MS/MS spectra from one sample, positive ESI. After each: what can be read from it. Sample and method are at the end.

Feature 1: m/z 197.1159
179.105 100 C11H15O2+ (H2O lost)
197.116 90 C11H17O3+ precursor
128.018 85
135.116 48 C10H15+ (CH2O3 lost)
107.085 35 C8H11+ (C3H6O3 lost)
133.100 34 C10H13+ (CH2O2 + H2O lost)
161.095 28 C11H13O+ (2 H2O lost)
146.029 21
93.069 14 C7H9+
186.977 10
100.024 10
109.101 9 C8H13+ (C3H4O3 lost)
105.069 9 C8H9+ (C3H8O3 lost)
110.007 8
111.958 8
151.111 8 C10H15O+ (CH2O2 lost)
155.106 7 C9H15O2+ (C2H2O lost)
137.095 7 C9H13O+ (C2H4O2 lost)
95.049 7 C6H7O+
119.085 6 C9H11+ (C2H6O3 lost)
95.085 6 C7H11+
105.002 6
151.034 6
118.034 6
173.979 5
141.053 5 C7H9O3+ (C4H8 lost)
139.074 5 C8H11O2+ (C3H6O lost)
109.064 5 C7H9O+ (C4H8O2 lost)
Best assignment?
Tentatively Loliolide, CC1(C)CC(O)CC2(C)OC(=O)C=C12 or a related isomer (C11H16O3, [M+H]+). tR 0.5 min.
Possible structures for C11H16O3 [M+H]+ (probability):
- Loliolide, CC1(C)CC(O)CC2(C)OC(=O)C=C12 25%
- none of these 75%

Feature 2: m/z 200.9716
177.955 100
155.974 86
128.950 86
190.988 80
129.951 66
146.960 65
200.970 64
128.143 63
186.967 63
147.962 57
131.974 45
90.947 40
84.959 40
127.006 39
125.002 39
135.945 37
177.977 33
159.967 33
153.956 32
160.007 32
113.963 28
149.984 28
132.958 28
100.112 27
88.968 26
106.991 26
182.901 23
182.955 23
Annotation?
Reads as inorganic or metal-containing ion. tR 0.6 min.

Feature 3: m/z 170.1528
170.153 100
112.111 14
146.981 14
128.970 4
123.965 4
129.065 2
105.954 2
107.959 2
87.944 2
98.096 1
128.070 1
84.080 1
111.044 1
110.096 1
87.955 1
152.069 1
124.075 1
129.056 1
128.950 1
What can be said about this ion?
Best ion formula, uncertain: C10H20NO+. tR 1.1 min.

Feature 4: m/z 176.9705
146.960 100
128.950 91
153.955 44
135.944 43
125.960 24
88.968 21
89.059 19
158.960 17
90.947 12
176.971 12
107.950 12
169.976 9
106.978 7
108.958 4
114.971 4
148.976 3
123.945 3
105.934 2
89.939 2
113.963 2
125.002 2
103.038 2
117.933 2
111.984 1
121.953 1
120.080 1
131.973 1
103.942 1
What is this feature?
Reads as inorganic or metal-containing ion. tR 1.5 min.

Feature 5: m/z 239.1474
89.059 100 C4H9O2+ (piece *CCOCCO)
133.085 44 C6H13O3+ (piece *CCOCCOCCO)
239.147 10 C10H23O6+ precursor
177.111 4 C8H17O4+ (piece *CCOCCOCCOCCO)
215.911 3
151.096 3
107.070 3
233.921 3
195.121 3
203.910 2
87.044 2
185.900 2
171.920 2
130.158 1
130.085 1
205.926 1
179.106 1
Identity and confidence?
Likely pentaethylene glycol, OCCOCCOCCOCCOCCO (C10H22O6, [M+H]+). Likely class: Organooxygen compounds. tR 1.9 min.
Possible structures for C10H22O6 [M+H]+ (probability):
- pentaethylene glycol, OCCOCCOCCOCCOCCO 90%
- none of these 10%

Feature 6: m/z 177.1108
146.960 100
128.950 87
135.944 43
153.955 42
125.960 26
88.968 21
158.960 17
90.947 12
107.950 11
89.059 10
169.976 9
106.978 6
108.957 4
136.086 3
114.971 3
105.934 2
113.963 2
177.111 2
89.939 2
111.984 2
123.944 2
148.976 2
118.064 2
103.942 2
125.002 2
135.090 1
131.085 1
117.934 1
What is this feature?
Reads as inorganic or metal-containing ion. tR 2.1 min.

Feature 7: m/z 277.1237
259.114 100 C10H20NaO6+ (H2O lost)
277.124 70 C10H22NaO7+ precursor
253.879 5
230.955 5
212.945 3
235.168 3
120.080 3
163.026 2
197.889 2
86.096 2
157.049 2
215.901 2
166.085 2
84.959 2
251.079 2
233.069 2
207.052 2
231.112 1
245.096 1
236.001 1
Identity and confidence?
Best ion formula, uncertain: C10H22NaO7+. Another ion of the same compound would help confirm this. tR 2.1 min.

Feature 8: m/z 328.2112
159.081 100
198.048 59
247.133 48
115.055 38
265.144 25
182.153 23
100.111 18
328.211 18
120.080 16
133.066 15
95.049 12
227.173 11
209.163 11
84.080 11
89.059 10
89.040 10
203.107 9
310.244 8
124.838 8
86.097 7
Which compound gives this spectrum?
By mass alone: 120.080 C8H10N+, 100.111 C6H14N+, 95.049 C6H7O+, 89.059 C4H9O2+, 84.080 C5H10N+. No formula scored well. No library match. tR 2.1 min.

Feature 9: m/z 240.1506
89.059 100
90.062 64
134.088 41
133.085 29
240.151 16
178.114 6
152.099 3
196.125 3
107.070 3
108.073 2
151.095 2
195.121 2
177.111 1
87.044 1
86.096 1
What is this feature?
Likely pentaethylene glycol, OCCOCCOCCOCCOCCO (C10H22O6, [M+H]+). The selected precursor is its M+1 isotope peak. tR 2.2 min.

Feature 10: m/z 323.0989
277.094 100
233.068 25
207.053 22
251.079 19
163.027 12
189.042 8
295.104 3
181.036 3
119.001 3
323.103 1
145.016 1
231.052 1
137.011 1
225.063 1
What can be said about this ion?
Reads as metal adduct ion. tR 2.3 min.

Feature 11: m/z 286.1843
87.044 100 C4H7O2+
131.069 21 C6H11O3+
219.121 20 C10H19O5+ (CH9NO2 lost)
89.059 12 C4H9O2+
237.132 8 C10H21O6+ (CH7NO lost)
151.096 7 C6H15O4+
133.085 7 C6H13O3+
163.095 6
195.121 6 C8H19O5+ (C3H9NO2 lost)
207.121 6 C9H19O5+ (C2H9NO2 lost)
121.085 4 C5H13O3+
147.064 4 C6H11O4+
103.075 3
101.059 2
Annotation?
Likely formula C11H24O7 ([M+NH4]+, ion C11H28NO7+). tR 2.5 min.
Possible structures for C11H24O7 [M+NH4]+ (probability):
- COC(O)COCCOCCOCCOCCO 23%
- none of these 77%

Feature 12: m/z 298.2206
87.044 100 C4H7O2+
89.059 55 C4H9O2+
253.163 36 C11H25O6+ (C2H7N lost)
175.095 24
133.085 20 C6H13O3+
177.111 13
131.070 11 C6H11O3+
195.122 9 C8H19O5+
103.038 8 C4H7O3+
151.096 6 C6H15O4+
147.101 5 C7H15O3+
263.148 4
103.075 4 C5H11O2+
107.070 3
104.042 3
235.152 2
157.085 2
219.121 2
191.127 2
280.153 2
99.044 2
86.096 2
280.115 2
281.159 1
90.063 1
275.079 1
134.088 1
113.059 1
Identity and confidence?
Likely formula C13H28O6 ([M+NH4]+, ion C13H32NO6+). tR 2.9 min.

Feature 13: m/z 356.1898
103.038 100 C4H7O3+
265.127 65 C11H21O7+ (C3H9NO2 lost)
338.241 28
356.194 27
103.075 24 C5H11O2+
311.132 20 C12H23O9+ (C2H7N lost)
87.044 19 C4H7O2+
191.090 16 C8H15O5+
147.065 13 C6H11O4+
86.096 13
163.096 12 C7H15O4+
196.052 9
99.043 9 C5H7O2+
111.043 8 C6H7O2+
338.199 8
266.175 8
98.096 8
89.060 8 C4H9O2+
85.064 7 C5H9O+
119.069 7 C5H11O3+
100.112 6
131.069 6 C6H11O3+
235.116 6 C10H19O6+
303.768 5
256.928 5
95.048 5 C6H7O+
102.937 4
What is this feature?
Tentatively CCOC(=O)COCCOCCOCCOCCOCC(=O)O (C14H26O9, [M+NH4]+). tR 2.9 min.
Possible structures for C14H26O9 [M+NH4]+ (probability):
- CCOC(=O)COCCOCCOCCOCCOCC(=O)O 67%
- none of these 33%

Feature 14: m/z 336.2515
336.251 100 C20H34NO3+ precursor
318.241 14 C20H32NO2+ (H2O lost)
178.122 10 C11H16NO+
304.143 9
114.091 7 C6H12NO+
196.132 6 C11H18NO2+
94.065 6 C6H8N+
133.100 5 C10H13+
300.230 5 C20H30NO+ (2 H2O lost)
168.137 5 C10H18NO+
93.069 5 C7H9+
121.100 4 C9H13+
107.085 4 C8H11+
150.127 4 C10H16N+
105.069 3 C8H9+
96.080 3 C6H10N+
95.085 3 C7H11+
119.085 3 C9H11+
131.085 2 C10H11+
218.153 2 C14H20NO+
214.142 2 C11H20NO3+
149.095 2 C10H13O+
163.111 2 C11H15O+
173.132 2 C13H17+
97.064 2 C6H9O+
79.054 2 C6H7+
91.054 2 C7H7+
160.111 2 C11H14N+
Which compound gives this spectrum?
Likely formula C20H33NO3 ([M+H]+, ion C20H34NO3+). tR 3.0 min.

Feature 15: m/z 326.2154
195.122 100 C8H19O5+
89.059 19 C4H9O2+
133.085 16 C6H13O3+
308.185 15
140.106 10 C8H14NO+
87.044 8 C4H7O2+
308.148 8
86.096 6 C5H12N+
120.080 5 C8H10N+
154.966 5
217.002 4
308.220 4
290.173 4
121.064 4 C8H9O+
95.049 4 C6H7O+
148.976 4
93.069 4
96.080 4
153.053 3
136.074 3
257.071 3
107.070 3
133.064 3
172.975 3
85.064 3
196.132 3
167.070 3
163.109 3
Identity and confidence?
Best ion formula, uncertain: C14H32NO7+. tR 3.1 min.

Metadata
Source given for the study: environmental samples
MS platform: Q Exactive
Preparation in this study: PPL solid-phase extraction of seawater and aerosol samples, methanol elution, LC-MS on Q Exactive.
Run details: extract: PPL solid-phase extraction, methanol elution; time: bloom 2B
Title: IIN - MART2018 Sea Spray Aerosol
